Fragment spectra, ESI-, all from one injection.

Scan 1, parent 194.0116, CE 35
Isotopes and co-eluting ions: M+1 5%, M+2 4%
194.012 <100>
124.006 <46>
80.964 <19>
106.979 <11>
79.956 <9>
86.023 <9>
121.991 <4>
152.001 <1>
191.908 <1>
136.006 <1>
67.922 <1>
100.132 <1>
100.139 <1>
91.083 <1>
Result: Likely formula C5H9NO5S ([M-H]-, ion C5H8NO5S-). RT = 3.0 min

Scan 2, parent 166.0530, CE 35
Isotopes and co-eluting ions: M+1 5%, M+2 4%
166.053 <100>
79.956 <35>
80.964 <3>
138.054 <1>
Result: Likely inorganic or metal-containing ion. A better scan would help confirm this. (p = 0.78). RT = 3.0 min

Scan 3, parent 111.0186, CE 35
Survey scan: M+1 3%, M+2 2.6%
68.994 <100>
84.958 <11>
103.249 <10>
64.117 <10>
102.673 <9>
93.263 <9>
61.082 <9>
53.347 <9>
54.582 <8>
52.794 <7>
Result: Likely inorganic or metal-containing ion. A better scan would help confirm this. (p = 0.76). RT = 3.1 min

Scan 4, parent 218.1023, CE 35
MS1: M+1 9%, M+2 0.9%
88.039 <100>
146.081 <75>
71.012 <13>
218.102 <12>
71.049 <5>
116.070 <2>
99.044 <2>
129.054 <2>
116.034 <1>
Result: [M-H]- of C9H17NO5: pantothenic acid, CC(C)(CO)C(O)C(=O)NCCC(=O)O. RT = 3.0 min

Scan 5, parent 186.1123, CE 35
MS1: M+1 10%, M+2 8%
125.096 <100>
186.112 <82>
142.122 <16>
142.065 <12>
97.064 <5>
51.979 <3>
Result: Composition C9H16NO3-; not identified further. A better scan would help confirm this. RT = 3.0 min

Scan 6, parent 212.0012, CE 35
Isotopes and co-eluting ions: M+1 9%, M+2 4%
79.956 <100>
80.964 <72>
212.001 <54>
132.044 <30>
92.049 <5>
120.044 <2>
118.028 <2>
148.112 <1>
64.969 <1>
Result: Composition C8H6NO4S-; not identified further. A better scan would help confirm this. RT = 3.3 min

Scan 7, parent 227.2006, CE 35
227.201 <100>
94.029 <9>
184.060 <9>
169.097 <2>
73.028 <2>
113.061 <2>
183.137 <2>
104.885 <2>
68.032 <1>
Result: Tentative composition C14H27O2-. The spectrum may be mixed. RT = 3.0 min

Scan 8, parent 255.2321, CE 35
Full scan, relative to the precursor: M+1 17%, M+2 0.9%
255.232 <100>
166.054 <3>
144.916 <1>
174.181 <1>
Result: Tentative composition C16H31O2-. RT = 2.9 min

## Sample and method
Organism: Mus musculus
Mass spectrometer: Thermo Q Exactive Orbitrap
This injection: method: HILIC, polarity switching, 13C-glucose tracing; material: placenta; genotype: wild type; chromatography: HILIC; SeQuant ZIC-HILIC (150 x 2.1mm,5um)
Study: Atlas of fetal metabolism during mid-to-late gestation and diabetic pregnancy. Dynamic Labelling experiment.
